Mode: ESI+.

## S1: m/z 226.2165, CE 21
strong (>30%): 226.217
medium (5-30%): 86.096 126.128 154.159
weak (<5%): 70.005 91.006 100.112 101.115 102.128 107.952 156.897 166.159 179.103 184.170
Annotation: Tentative composition C14H28NO+. Elutes at 978 s.
Peak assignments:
86.096 C5H12N+
100.112 C6H14N+
102.128 C6H16N+
126.128 C8H16N+
154.159 C10H20N+ (C4H8O lost)
166.159 C11H20N+ (C3H8O lost)
184.170 C11H22NO+ (C3H6 lost)
226.217 C14H28NO+ (precursor)

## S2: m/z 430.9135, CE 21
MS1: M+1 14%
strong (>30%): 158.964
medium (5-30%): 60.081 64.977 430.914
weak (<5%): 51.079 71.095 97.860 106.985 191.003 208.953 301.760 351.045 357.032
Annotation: Likely inorganic or metal-containing ion. This scan alone may not settle the call. Elutes at 979 s.

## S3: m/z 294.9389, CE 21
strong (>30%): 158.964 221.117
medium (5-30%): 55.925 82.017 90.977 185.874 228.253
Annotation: Reads as salt cluster ion (C4O4F6Na3+). Elutes at 979 s.

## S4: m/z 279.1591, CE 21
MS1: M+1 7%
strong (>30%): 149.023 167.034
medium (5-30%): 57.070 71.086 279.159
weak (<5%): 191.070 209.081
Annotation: [M+H]+ of C16H22O4; best candidate, uncertain: MEHP, CCCCC(CC)COC(=O)c1ccccc1C(=O)O. Class: Benzene and substituted derivatives. Elutes at 979 s.
Peak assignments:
57.070 C4H9+
71.086 C5H11+
149.023 C8H5O3+
167.034 C8H7O4+
279.159 C16H23O4+ (precursor)
Structure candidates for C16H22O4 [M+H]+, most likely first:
MEHP, CCCCC(CC)COC(=O)c1ccccc1C(=O)O 0.67
Octyl hydrogen phthalate, CCCCCCCCOC(=O)c1ccccc1C(=O)O 0.04
something else 0.29

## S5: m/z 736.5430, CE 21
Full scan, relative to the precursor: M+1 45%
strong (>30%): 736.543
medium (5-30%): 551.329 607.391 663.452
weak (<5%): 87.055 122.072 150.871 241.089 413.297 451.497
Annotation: Tentative composition C51H71NNaO+. This scan alone may not settle the call. Elutes at 980 s.
Peak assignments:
122.072 C8H10O+•
241.089 C18H11N+•
551.329 C39H44NaO+
607.391 C43H52NaO+
663.452 C47H60NaO+ (C4H11N lost)
736.543 C51H71NNaO+ (precursor)

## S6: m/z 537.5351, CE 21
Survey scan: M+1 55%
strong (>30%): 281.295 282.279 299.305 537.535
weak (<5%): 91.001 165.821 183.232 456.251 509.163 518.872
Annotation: Likely N-[2-(hexadecanoylamino)ethyl]hexadecanamide, CCCCCCCCCCCCCCCC(=O)NCCNC(=O)CCCCCCCCCCCCCCC or a close isomer (C34H68N2O2, [M+H]+). Class: Fatty Acyls. Elutes at 980 s.
Peak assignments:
281.295 C18H37N2+
282.279 C18H36NO+
299.305 C18H39N2O+
537.535 C34H69N2O2+ (precursor)
Structure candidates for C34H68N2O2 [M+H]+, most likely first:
N-[2-(hexadecanoylamino)ethyl]hexadecanamide, CCCCCCCCCCCCCCCC(=O)NCCNC(=O)CCCCCCCCCCCCCCC 0.71
2-hexyl-N-[2-(2-hexyldecanoylamino)ethyl]decanamide, CCCCCCCCC(CCCCCC)C(=O)NCCNC(=O)C(CCCCCC)CCCCCCCC 0.04
something else 0.25

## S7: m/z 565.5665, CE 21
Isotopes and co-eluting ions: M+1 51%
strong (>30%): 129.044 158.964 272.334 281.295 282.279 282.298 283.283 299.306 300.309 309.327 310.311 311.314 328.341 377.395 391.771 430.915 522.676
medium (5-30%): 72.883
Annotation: Ion formula C36H73N2O2+; adduct and structure open. This scan alone may not settle the call. Much of the strong signal is not assigned to this ion. Elutes at 980 s.

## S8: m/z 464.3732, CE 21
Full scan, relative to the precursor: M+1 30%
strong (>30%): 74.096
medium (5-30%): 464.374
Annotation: Tentative composition C28H50NO4+. Elutes at 980 s.
Peak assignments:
74.096 C4H12N+
464.374 C28H50NO4+ (precursor)

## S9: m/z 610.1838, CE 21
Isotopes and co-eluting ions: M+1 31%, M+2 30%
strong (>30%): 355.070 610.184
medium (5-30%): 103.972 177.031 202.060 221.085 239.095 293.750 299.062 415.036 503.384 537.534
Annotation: Likely siloxane background ion. This scan alone may not settle the call. Elutes at 981 s.

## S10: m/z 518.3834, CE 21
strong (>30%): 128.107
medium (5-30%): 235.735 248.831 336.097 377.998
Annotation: Tentative composition C31H52NO5+. Elutes at 981 s.
Peak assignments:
128.107 C7H14NO+

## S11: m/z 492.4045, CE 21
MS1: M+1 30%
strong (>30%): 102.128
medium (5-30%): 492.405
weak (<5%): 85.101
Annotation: [M+H]+ of C30H53NO4; best candidate, uncertain: CCCCCCNC(=O)CCC(C)C1CCC2C3C(O)CC4CC(O)CCC4(C)C3CC(O)C12C. Elutes at 981 s.
Peak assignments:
102.128 C6H16N+
492.405 C30H54NO4+ (precursor)
Structure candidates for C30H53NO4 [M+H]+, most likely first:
CCCCCCNC(=O)CCC(C)C1CCC2C3C(O)CC4CC(O)CCC4(C)C3CC(O)C12C 0.51
CCCCCCNC(=O)CCC(C)C1CCC2C3C(O)C(O)C4CC(O)CCC4(C)C3CCC12C (in silico) 0.04
something else 0.45

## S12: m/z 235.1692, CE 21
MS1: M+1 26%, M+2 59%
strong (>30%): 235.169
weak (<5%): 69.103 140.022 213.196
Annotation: Tentative composition C15H23O2+. This scan alone may not settle the call. Elutes at 982 s.

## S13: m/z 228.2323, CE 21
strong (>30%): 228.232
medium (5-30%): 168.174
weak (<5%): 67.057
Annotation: Tentative composition C14H30NO+. This scan alone may not settle the call. Elutes at 982 s.
Peak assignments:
168.174 C11H22N+ (C3H8O lost)
228.232 C14H30NO+ (precursor)

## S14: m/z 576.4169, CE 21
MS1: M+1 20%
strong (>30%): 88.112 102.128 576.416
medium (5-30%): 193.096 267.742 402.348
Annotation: Unassigned. Elutes at 982 s.

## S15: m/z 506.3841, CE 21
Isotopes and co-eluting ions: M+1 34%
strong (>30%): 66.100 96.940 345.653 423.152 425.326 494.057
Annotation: Tentative composition C30H52NO5+. Much of the strong signal is not assigned to this ion. Elutes at 984 s.

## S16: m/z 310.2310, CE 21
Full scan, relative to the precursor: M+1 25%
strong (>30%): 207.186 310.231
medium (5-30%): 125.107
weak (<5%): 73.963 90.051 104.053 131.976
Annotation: [M+H]+ of C17H31N3S; best candidate, uncertain: N,N'-dicyclohexylthiomorpholine-4-carboximidamide, C1CCC(N=C(NC2CCCCC2)N2CCSCC2)CC1. Elutes at 984 s.
Peak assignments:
104.053 C4H10NS+
125.107 C7H13N2+
207.186 C13H23N2+
310.231 C17H32N3S+ (precursor)
Structure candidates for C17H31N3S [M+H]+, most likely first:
N,N'-dicyclohexylthiomorpholine-4-carboximidamide, C1CCC(N=C(NC2CCCCC2)N2CCSCC2)CC1 0.57
something else 0.43

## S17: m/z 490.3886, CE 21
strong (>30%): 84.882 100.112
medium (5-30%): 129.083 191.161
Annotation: Tentative composition C30H52NO4+. Elutes at 984 s.
Peak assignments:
100.112 C6H14N+

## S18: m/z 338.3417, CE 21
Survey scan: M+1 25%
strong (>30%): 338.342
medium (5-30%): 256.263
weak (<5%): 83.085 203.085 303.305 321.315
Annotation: Ion C22H44NO+, likely [M+H]+ of C22H43NO; structure open. Elutes at 984 s.
Peak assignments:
83.085 C6H11+
256.263 C16H34NO+ (C6H10 lost)
303.305 C22H39+ (H2O + NH3 lost)
321.315 C22H41O+ (NH3 lost)
338.342 C22H44NO+ (precursor)

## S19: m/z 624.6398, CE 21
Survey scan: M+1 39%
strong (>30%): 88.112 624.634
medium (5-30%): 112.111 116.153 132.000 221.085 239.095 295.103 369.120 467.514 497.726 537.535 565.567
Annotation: Ranked ion formulas (unconfirmed): C39H82N3O2+, score 0.20. Neutral losses: C3H9N to 565.567. Elutes at 985 s.

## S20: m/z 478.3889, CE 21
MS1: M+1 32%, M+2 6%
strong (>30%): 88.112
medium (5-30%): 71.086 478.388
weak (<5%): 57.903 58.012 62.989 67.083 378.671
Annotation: Tentative composition C29H52NO4+. Class: Steroids and steroid derivatives. Elutes at 985 s.
Peak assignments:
71.086 C5H11+
88.112 C5H14N+
478.388 C29H52NO4+ (precursor)

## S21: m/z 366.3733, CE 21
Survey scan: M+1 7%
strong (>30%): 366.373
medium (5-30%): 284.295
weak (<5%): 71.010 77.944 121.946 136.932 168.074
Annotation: Ion formula C24H48NO+; adduct and structure open. This scan alone may not settle the call. Elutes at 985 s.
Peak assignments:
284.295 C18H38NO+ (C6H10 lost)
366.373 C24H48NO+ (precursor)
Structure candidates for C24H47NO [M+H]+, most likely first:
N-cyclohexyloctadecanamide, CCCCCCCCCCCCCCCCCC(=O)NC1CCCCC1 0.11
something else 0.89

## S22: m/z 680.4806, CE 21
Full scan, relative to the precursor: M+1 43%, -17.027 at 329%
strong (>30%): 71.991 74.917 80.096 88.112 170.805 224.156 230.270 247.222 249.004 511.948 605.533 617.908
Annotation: Ion formula C42H67NO4P+; adduct and structure open. This ion alone may not settle the call. Much of the strong signal is not assigned to this ion. Elutes at 986 s.

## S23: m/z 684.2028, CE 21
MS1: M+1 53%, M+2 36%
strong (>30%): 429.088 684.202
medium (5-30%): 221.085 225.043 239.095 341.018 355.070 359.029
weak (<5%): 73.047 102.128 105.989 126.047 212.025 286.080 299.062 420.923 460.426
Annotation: Likely siloxane background ion. Elutes at 986 s.

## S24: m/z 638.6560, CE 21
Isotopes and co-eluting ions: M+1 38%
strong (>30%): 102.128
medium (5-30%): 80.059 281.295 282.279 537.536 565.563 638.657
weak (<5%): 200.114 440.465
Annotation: Ranked ion formulas (unconfirmed): C40H84N3O2+, score 0.44. Elutes at 986 s.

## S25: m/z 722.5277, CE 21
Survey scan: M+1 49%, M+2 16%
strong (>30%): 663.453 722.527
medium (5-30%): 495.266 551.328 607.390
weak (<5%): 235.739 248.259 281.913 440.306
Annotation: Ranked ion formulas (unconfirmed): C45H73NO4P+, score 0.14. Neutral losses: C3H9N to 663.453. Elutes at 986 s.

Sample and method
Organism: Homo sapiens; human cytomegalovirus
Acquired on: Thermo Orbitrap Exploris 240
Method: positive mode, reversed phase C18
Dose: 100 ug/mL
Material: cultured primary fibroblast cells
Time: 72 hours post infection
Strain: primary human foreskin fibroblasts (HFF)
Treatment: HCMV infection with phosphonoacetic acid
Dataset: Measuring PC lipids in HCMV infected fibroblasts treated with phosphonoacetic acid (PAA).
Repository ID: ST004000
